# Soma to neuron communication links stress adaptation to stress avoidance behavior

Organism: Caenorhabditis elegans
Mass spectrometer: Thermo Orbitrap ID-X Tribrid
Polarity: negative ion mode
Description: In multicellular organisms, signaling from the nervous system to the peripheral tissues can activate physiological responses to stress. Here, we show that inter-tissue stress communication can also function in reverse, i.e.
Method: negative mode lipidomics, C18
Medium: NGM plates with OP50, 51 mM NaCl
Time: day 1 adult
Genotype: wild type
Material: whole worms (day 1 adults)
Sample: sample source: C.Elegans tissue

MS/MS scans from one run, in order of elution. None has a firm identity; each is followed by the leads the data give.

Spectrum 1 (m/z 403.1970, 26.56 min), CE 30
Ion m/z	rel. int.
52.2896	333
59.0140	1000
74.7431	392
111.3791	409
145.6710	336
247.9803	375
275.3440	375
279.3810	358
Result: Ion formula probably C19H31O9-. Much of the strong signal is not assigned to this ion. The spectrum may be mixed.

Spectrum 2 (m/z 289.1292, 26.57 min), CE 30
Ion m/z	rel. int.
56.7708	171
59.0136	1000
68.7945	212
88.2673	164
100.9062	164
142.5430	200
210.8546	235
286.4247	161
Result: Ion formula probably C13H21O7-. Much of the strong signal is not assigned to this ion. The spectrum may be mixed.

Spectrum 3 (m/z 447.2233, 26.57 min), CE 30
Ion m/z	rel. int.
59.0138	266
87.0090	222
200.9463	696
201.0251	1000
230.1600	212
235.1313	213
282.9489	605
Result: Ion formula probably C21H35O10-. This scan alone may not settle the call. Much of the strong signal is not assigned to this ion. The spectrum may be mixed.

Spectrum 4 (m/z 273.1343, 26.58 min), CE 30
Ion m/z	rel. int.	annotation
59.0138	708	C2H3O2-
87.0093	576	C3H3O3-
213.0770	800	C10H13O5-
240.8732	543
273.1349	1000	precursor
Result: Ion formula probably C13H21O6-.

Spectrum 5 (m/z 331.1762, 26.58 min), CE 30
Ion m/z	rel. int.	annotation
53.3718	125
59.0138	1000	C2H3O2-
100.6350	115
113.2559	120
132.8889	132
255.3651	121
271.1191	204	C13H19O6-
Result: Ion formula probably C16H27O7-. The spectrum may be mixed.

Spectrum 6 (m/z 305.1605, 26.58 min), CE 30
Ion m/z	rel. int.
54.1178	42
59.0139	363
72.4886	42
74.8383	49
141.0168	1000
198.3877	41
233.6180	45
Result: Ion formula probably C14H25O7-. Another ion of the same compound would help confirm this. Much of the strong signal is not assigned to this ion. The spectrum may be mixed.

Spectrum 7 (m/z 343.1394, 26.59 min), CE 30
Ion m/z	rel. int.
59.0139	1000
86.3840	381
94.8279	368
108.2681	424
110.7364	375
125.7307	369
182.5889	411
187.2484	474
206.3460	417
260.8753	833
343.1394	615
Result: Ion formula probably C16H23O8-. This scan alone may not settle the call. Much of the strong signal is not assigned to this ion. The spectrum may be mixed.

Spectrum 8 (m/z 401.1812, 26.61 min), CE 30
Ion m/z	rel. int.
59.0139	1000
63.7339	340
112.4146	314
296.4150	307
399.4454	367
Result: Composition C19H29O9-; not identified further. This scan alone may not settle the call. Much of the strong signal is not assigned to this ion. The spectrum may be mixed.
